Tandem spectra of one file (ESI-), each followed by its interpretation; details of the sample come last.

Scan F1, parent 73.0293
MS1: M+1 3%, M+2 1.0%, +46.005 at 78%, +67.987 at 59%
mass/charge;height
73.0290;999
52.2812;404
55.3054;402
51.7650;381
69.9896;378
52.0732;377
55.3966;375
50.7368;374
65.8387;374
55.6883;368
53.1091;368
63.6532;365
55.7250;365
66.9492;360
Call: The ion is C3H5O2-. May be an in-source fragment. Much of the strong signal is not assigned to this ion. Retention 231 s. CE 35.

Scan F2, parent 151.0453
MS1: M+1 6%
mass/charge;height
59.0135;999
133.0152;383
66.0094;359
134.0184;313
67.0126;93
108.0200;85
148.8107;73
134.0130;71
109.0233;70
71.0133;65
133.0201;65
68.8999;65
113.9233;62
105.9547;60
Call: The ion is C5H4N5O-. What was isolated is the M+1 isotope of that ion. Retention 226 s. CE 35.

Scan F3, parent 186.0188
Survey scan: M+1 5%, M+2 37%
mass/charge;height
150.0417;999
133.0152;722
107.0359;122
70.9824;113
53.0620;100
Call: C5H5ClN5O-; most likely C5H6ClN5O as [M-H]-. No structure assigned. Retention 224 s. CE 35.
Assigned peaks: 107.0359 = C4H3N4-; 150.0417 = C5H4N5O-

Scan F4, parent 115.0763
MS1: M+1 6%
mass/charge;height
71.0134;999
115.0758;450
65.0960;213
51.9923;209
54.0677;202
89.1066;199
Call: Tentative composition C6H11O2-. This scan alone may not settle the call. Retention 226 s. CE 35.
Assigned peaks: 71.0134 = C3H3O2-; 115.0758 = C6H11O2- precursor

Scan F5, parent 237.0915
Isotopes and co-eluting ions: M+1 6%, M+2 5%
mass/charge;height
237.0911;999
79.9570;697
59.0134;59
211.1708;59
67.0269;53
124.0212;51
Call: C8H17N2O4S-; most likely C8H18N2O4S as [M-H]-. No structure assigned. Retention 223 s. CE 35.
Assigned peaks: 59.0134 = C2H3O2-; 237.0911 = C8H17N2O4S- precursor
Possible structures for C8H18N2O4S [M-H]- (probability): 4-(2-Hydroxyethyl)-1-piperazineethanesulfonic acid, O=S(=O)(O)CCN1CCN(CCO)CC1, p=26%; Valiltramiprosate, CC(C)C(N)C(=O)NCCCS(=O)(=O)O, p=5%; something else, p=69%

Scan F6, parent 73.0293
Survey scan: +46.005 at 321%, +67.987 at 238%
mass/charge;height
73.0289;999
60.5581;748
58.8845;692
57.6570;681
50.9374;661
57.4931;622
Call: The ion is C3H5O2-. May be an in-source fragment. Much of the strong signal is not assigned to this ion. Retention 226 s. CE 35.

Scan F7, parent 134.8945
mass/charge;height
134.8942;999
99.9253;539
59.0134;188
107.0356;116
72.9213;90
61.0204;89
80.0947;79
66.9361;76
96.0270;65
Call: Formula: undetermined. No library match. Retention 224 s. CE 35.

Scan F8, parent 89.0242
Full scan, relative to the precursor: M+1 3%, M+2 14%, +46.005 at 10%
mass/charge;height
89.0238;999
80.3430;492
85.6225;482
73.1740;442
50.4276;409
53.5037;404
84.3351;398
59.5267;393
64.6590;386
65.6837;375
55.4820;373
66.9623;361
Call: Tentative composition C3H5O3-. May be an in-source fragment. Much of the strong signal is not assigned to this ion. Retention 229 s. CE 35.

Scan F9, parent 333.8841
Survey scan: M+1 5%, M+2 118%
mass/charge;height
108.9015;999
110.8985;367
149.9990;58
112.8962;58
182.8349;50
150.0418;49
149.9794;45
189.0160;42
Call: Likely inorganic or metal-containing ion. Retention 223 s. CE 35.

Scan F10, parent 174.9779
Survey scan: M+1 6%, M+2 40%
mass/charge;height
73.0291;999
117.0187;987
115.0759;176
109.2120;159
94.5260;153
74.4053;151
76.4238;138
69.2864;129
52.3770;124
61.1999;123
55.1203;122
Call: The ion is C3H5NaO5P-. Another ion of the same compound would help confirm this. Much of the strong signal is not assigned to this ion. Retention 233 s. CE 35.

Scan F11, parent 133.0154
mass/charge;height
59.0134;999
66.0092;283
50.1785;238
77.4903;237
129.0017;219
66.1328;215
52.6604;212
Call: The ion is C5HN4O-. This scan alone may not settle the call. The spectrum may be mixed. Retention 226 s. CE 35.

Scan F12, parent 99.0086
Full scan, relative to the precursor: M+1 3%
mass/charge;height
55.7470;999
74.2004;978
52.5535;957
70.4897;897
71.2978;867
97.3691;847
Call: Tentative composition C4H3O3-. Another ion of the same compound would help confirm this. Much of the strong signal is not assigned to this ion. Retention 231 s. CE 35.

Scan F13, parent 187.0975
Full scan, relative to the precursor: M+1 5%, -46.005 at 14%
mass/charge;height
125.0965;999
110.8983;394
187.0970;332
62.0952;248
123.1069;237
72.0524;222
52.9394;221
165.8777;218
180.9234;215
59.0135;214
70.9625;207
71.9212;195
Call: The ion is C9H15O4-. Much of the strong signal is not assigned to this ion. Retention 224 s. CE 35.

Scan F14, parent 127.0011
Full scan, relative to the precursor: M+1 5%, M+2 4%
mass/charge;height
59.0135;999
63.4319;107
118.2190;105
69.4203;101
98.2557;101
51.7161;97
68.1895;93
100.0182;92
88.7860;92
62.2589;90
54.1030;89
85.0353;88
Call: Tentative composition C3H4NaO4-. Another ion of the same compound would help confirm this. Retention 224 s. CE 35.
Assigned peaks: 59.0135 = C2H3O2-

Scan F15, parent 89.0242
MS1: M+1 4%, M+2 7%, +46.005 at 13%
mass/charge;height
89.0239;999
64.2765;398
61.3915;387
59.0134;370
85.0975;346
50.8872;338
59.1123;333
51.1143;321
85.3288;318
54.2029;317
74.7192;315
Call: Tentative composition C3H5O3-. May be an in-source fragment. Much of the strong signal is not assigned to this ion. Retention 224 s. CE 35.

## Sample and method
Source: Vibrio cholerae
Mass spectrometer: Thermo Fusion Orbitrap
Sample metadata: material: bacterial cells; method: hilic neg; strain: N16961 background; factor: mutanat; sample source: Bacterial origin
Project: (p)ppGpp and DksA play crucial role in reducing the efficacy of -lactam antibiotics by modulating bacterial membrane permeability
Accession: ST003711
